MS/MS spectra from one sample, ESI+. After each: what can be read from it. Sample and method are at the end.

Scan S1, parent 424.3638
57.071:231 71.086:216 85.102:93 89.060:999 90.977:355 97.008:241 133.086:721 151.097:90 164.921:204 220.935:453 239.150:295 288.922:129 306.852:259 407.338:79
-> Main product ions: 239.150 C10H23O6+, 71.086 C5H11+, 57.071 C4H9+. [M+NH4]+ of C22H46O6; a weak lead is Laureth-5, CCCCCCCCCCCCOCCOCCOCCOCCOCCO or something close to it. Class: Organooxygen compounds. Eluted at 1.9 min. CE 27.5.
Chance of each structure for C22H46O6 [M+NH4]+: 0.62 Laureth-5, CCCCCCCCCCCCOCCOCCOCCOCCOCCO; 0.07 CCCCCC(C)CCCCCOCCOCCOCCOCCOCCO; 0.06 CCCCCCCCC(C)CCOCCOCCOCCOCCOCCO; 0.03 CCCCCCC(C)CCCCOCCOCCOCCOCCOCCO; 0.22 something else

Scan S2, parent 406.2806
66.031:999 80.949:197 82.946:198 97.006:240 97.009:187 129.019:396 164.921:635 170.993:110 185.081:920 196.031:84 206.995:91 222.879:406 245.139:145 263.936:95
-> The ion is C20H40NO7+. A better scan would help confirm this. Eluted at 1.9 min. CE 27.5.

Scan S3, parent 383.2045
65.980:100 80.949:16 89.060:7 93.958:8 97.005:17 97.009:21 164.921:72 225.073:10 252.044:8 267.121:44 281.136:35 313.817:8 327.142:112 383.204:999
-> Mass differences fit C4H8 to 327.142. Peaks explained: 327.142 C14H24NaO7+, 281.136 C13H22NaO5+, 267.121 C12H20NaO5+. [M+Na]+ of C18H32O7; a weak lead is Tributyl citrate, CCCCOC(=O)CC(O)(CC(=O)OCCCC)C(=O)OCCCC or something close to it. Eluted at 1.9 min. CE 27.5.

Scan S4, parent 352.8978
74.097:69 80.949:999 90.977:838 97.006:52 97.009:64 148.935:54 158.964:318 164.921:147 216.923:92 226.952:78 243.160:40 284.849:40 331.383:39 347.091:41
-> Likely inorganic or metal-containing ion. Eluted at 1.9 min. CE 27.5.

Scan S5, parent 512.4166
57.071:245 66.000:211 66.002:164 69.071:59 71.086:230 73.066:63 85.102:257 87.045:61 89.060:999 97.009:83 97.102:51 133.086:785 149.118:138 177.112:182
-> Fragment formulas: 177.112 C8H17O4+, 133.086 C6H13O3+, 89.060 C4H9O2+, 85.102 C6H13+, 71.086 C5H11+, 57.071 C4H9+. [M+NH4]+ of C26H54O8; a weak lead is Dodecylheptaglycol, CCCCCCCCCCCCOCCOCCOCCOCCOCCOCCOCCO or something close to it. Class: Organooxygen compounds. Eluted at 1.8 min. CE 27.5.
Chance of each structure for C26H54O8 [M+NH4]+: 0.32 Dodecylheptaglycol, CCCCCCCCCCCCOCCOCCOCCOCCOCCOCCOCCO; 0.68 something else

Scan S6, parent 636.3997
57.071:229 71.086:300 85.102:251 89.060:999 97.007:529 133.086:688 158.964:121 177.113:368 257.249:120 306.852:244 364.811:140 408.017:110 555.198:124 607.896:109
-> Likely formula C28H58O12S ([M+NH4]+, ion C28H62NO12S+). Eluted at 1.9 min. CE 27.5.
Chance of each structure for C28H58O12S [M+NH4]+: 0.50 CCCCCCCCCCCCOCCOCCOCCOCCOCCOCCOCCOCCOS(=O)(=O)O; 0.50 something else

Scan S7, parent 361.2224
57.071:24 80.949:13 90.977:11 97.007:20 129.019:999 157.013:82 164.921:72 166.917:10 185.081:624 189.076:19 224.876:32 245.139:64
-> Main product ions: 185.081 C9H13O4+, 129.019 C5H5O4+. Likely Tributyl citrate, CCCCOC(=O)CC(O)(CC(=O)OCCCC)C(=O)OCCCC (C18H32O7, [M+H]+). Class: Carboxylic acids and derivatives. Eluted at 1.9 min. CE 27.5.
Chance of each structure for C18H32O7 [M+H]+: 0.83 Tributyl citrate, CCCCOC(=O)CC(O)(CC(=O)OCCCC)C(=O)OCCCC; 0.05 tris(2-methylpropyl) 2-hydroxypropane-1,2,3-tricarboxylate, CC(C)COC(=O)CC(O)(CC(=O)OCC(C)C)C(=O)OCC(C)C; 0.12 something else

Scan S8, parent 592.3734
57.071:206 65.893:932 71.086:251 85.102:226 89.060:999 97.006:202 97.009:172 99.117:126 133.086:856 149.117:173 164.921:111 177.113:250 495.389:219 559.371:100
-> Main product ions: 495.389 C26H55O8+, 177.113 C8H17O4+, 133.086 C6H13O3+, 89.060 C4H9O2+, 85.102 C6H13+, 71.086 C5H11+. [M+NH4]+ of C26H54O11S; probably CCCCCCCCCCCCOCCOCCOCCOCCOCCOCCOCCOS(=O)(=O)O or a near isomer. Eluted at 1.8 min. CE 27.5.
Chance of each structure for C26H54O11S [M+NH4]+: 0.70 CCCCCCCCCCCCOCCOCCOCCOCCOCCOCCOCCOS(=O)(=O)O; 0.30 something else

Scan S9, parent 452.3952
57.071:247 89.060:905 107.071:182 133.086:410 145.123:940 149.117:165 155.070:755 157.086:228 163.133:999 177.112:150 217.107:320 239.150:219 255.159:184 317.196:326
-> Likely formula C24H50O6 ([M+NH4]+, ion C24H54NO6+). The spectrum may be mixed. Eluted at 1.9 min. CE 27.5.
Chance of each structure for C24H50O6 [M+NH4]+: 0.19 CCCCCCCCCCCCCCOCCOCCOCCOCCOCCO; 0.09 CCCCCCCCCCOCCOCCOCCOCCOCCOCCCC; 0.72 something else

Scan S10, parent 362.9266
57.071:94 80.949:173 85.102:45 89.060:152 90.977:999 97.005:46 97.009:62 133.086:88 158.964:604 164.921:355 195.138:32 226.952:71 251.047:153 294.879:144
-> Reads as salt cluster ion (C5H5O10Na6+). Eluted at 1.9 min. CE 27.5.

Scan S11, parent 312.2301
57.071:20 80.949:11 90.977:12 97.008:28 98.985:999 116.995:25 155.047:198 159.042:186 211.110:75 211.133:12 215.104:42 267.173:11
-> Likely formula C14H31O4P ([M+NH4]+, ion C14H35NO4P+). Class: Organic phosphoric acids and derivatives. Eluted at 1.8 min. CE 27.5.
Chance of each structure for C14H31O4P [M+NH4]+: 0.11 dibutyl hexyl phosphate, CCCCCCOP(=O)(OCCCC)OCCCC; 0.04 butyl ethyl octyl phosphate, CCCCCCCCOP(=O)(OCC)OCCCC; 0.85 something else

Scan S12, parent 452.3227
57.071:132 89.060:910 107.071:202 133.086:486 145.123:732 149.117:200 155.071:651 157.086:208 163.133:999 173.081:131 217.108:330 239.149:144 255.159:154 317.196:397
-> Likely Bis[2-(2-butoxyethoxy)ethyl] hexandioate, CCCCOCCOCCOC(=O)CCCCC(=O)OCCOCCOCCCC (C22H42O8, [M+NH4]+). Eluted at 1.9 min. CE 27.5.
Chance of each structure for C22H42O8 [M+NH4]+: 0.71 Bis[2-(2-butoxyethoxy)ethyl] hexandioate, CCCCOCCOCCOC(=O)CCCCC(=O)OCCOCCOCCCC; 0.29 something else

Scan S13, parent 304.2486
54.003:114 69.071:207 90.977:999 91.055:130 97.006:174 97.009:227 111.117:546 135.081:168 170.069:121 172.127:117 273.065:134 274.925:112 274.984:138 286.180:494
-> The ion is C16H34NO4+. A better scan would help confirm this. Eluted at 1.9 min. CE 27.5.

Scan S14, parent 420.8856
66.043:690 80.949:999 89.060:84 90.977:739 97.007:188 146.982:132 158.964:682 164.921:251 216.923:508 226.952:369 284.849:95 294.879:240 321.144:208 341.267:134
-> Likely inorganic or metal-containing ion. Eluted at 1.9 min. CE 27.5.

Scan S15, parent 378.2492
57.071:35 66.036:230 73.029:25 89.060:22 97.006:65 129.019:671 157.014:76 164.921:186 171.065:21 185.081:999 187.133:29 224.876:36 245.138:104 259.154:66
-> Assigned ions: 245.138 C12H21O5+, 185.081 C9H13O4+, 157.014 C6H5O5+, 129.019 C5H5O4+. Likely Tributyl citrate, CCCCOC(=O)CC(O)(CC(=O)OCCCC)C(=O)OCCCC (C18H32O7, [M+NH4]+). Class: Carboxylic acids and derivatives. Eluted at 1.9 min. CE 27.5.
Chance of each structure for C18H32O7 [M+NH4]+: 0.71 Tributyl citrate, CCCCOC(=O)CC(O)(CC(=O)OCCCC)C(=O)OCCCC; 0.05 tris(2-methylpropyl) 2-hydroxypropane-1,2,3-tricarboxylate, CC(C)COC(=O)CC(O)(CC(=O)OCC(C)C)C(=O)OCC(C)C; 0.03 dibutyl 2-(1-butylperoxyethenyl)-2-hydroxybutanedioate, C=C(OOCCCC)C(O)(CC(=O)OCCCC)C(=O)OCCCC; 0.21 something else

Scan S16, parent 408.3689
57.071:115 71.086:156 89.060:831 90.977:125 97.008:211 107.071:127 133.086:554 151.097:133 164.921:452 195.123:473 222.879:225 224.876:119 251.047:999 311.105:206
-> Fragments: 195.123 C8H19O5+, 151.097 C6H15O4+, 107.071 C4H11O3+, 71.086 C5H11+, 57.071 C4H9+. Ion formula probably C22H50NO5+. The spectrum may be mixed. Eluted at 1.8 min. CE 27.5.
Chance of each structure for C22H46O5 [M+NH4]+: 0.39 2-[2-[2-(2-tetradecoxyethoxy)ethoxy]ethoxy]ethanol, CCCCCCCCCCCCCCOCCOCCOCCOCCO; 0.03 CCCCCCCCCCCCC(C)OCCOCCOCCOCCO (in silico); 0.58 something else

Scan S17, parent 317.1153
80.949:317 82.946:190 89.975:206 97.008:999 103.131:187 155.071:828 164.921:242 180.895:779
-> The ion is C16H22KO4+. This ion alone may not settle the call. Much of the strong signal is not assigned to this ion. Eluted at 1.9 min. CE 27.5.

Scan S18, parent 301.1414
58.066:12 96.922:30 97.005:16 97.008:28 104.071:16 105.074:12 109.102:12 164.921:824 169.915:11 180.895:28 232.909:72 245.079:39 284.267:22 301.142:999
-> The ion is C16H22NaO4+. This ion alone may not settle the call. Eluted at 1.9 min. CE 27.5.

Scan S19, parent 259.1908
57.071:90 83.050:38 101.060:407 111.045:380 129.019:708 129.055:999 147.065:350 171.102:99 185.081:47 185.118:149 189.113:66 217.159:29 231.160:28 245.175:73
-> Likely formula C14H26O4 ([M+H]+, ion C14H27O4+). Class: Fatty Acyls. Eluted at 1.9 min. CE 27.5.
Chance of each structure for C14H26O4 [M+H]+: 0.30 Diisobutyl adipate, CC(C)COC(=O)CCCCC(=O)OCC(C)C; 0.21 dibutyladipate, CCCCOC(=O)CCCCC(=O)OCCCC; 0.49 something else

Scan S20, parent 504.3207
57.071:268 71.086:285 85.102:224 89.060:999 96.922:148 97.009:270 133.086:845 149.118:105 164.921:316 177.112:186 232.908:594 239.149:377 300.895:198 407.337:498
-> Main product ions: 407.337 C22H47O6+, 133.086 C6H13O3+, 89.060 C4H9O2+. [M+NH4]+ of C22H46O9S; a weak lead is C12-alkyl-5-ethoxy-sulfate, CCCCCCCCCCCCOCCOCCOCCOCCOCCOS(=O)(=O)O or something close to it. Eluted at 1.8 min. CE 27.5.
Chance of each structure for C22H46O9S [M+NH4]+: 0.52 C12-alkyl-5-ethoxy-sulfate, CCCCCCCCCCCCOCCOCCOCCOCCOCCOS(=O)(=O)O; 0.48 something else

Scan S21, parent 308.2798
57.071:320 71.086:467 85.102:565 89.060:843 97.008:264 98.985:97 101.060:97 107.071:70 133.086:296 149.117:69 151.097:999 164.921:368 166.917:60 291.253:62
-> [M+NH4]+ of C16H34O4; a weak lead is 2-[2-(2-decoxyethoxy)ethoxy]ethanol, CCCCCCCCCCOCCOCCOCCO or something close to it. Class: Organooxygen compounds. Eluted at 1.9 min. CE 27.5.
Chance of each structure for C16H34O4 [M+NH4]+: 0.39 2-[2-(2-decoxyethoxy)ethoxy]ethanol, CCCCCCCCCCOCCOCCOCCO; 0.18 2-[2-(2-decan-2-yloxyethoxy)ethoxy]ethanol, CCCCCCCCC(C)OCCOCCOCCO; 0.43 something else

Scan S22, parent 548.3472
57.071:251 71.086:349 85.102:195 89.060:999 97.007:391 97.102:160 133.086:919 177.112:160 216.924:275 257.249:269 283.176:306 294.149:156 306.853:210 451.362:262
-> [M+NH4]+ of C24H50O10S; a weak lead is CCCCCCCCCCCCOCCOCCOCCOCCOCCOCCOS(=O)(=O)O or something close to it. Class: Organic sulfuric acids and derivatives. Eluted at 1.8 min. CE 27.5.
Chance of each structure for C24H50O10S [M+NH4]+: 0.61 CCCCCCCCCCCCOCCOCCOCCOCCOCCOCCOS(=O)(=O)O; 0.39 something else

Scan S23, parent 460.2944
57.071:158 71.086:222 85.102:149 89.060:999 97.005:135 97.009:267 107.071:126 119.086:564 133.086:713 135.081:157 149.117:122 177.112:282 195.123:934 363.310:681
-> Ion formula probably C20H46NO8S+. Eluted at 1.8 min. CE 27.5.
Chance of each structure for C20H42O8S [M+NH4]+: 0.44 CCCCCCCCCCCCOCCOCCOCCOCCOS(=O)(=O)O; 0.56 something else

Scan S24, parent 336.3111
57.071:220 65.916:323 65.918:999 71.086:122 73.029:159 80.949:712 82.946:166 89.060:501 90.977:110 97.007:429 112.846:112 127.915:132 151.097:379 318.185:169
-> Ion formula probably C18H42NO4+. A better scan would help confirm this. Much of the strong signal is not assigned to this ion. Eluted at 1.9 min. CE 27.5.

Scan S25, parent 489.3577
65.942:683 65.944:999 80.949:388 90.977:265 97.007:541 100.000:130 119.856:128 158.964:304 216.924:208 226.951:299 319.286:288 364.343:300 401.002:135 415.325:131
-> Ion formula probably C30H49O5+. The call may need more than this one scan. Much of the strong signal is not assigned to this ion. Eluted at 1.8 min. CE 27.5.

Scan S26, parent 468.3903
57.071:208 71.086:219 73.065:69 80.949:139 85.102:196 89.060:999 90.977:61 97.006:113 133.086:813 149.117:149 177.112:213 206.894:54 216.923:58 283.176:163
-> [M+NH4]+ of C24H50O7; a weak lead is Hexaethylene glycol monododecyl ether, CCCCCCCCCCCCOCCOCCOCCOCCOCCOCCO or something close to it. Class: Organooxygen compounds. Eluted at 1.8 min. CE 27.5.
Chance of each structure for C24H50O7 [M+NH4]+: 0.29 Hexaethylene glycol monododecyl ether, CCCCCCCCCCCCOCCOCCOCCOCCOCCOCCO; 0.03 CCCCCCCCCCC(C)OCCOCCOCCOCCOCCOCCO (in silico); 0.68 something else

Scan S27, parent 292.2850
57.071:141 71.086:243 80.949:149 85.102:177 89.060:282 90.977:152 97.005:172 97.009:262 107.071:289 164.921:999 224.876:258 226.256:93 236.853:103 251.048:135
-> The ion is C16H38NO3+. A better scan would help confirm this. Much of the strong signal is not assigned to this ion. Eluted at 1.8 min. CE 27.5.

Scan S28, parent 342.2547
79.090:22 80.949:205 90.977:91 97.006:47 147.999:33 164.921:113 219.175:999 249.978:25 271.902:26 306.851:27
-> Not annotated. The spectrum may be mixed. Eluted at 1.8 min. CE 27.5.

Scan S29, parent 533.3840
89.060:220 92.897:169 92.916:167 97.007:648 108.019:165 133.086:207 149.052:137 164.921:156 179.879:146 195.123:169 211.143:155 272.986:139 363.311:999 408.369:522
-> Small ions: 133.086 C6H13O3+, 89.060 C4H9O2+. Often a marker: 133.086 (polyethylene glycol unit), 89.060 (polyethylene glycol unit); isomers are possible. Eluted at 1.8 min. CE 27.5.

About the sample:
Sample origin: Homo sapiens
Instrument: Thermo Q Exactive Orbitrap
Study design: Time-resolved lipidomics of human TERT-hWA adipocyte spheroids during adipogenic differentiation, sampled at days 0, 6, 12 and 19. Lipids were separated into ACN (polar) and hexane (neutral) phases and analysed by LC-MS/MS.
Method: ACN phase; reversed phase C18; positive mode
Strain: TERT-hWA
Time: day 0
Material: Adipocyte spheroids
Extract: ACN phase
Treatment: adipogenic differentiation cocktail
Study: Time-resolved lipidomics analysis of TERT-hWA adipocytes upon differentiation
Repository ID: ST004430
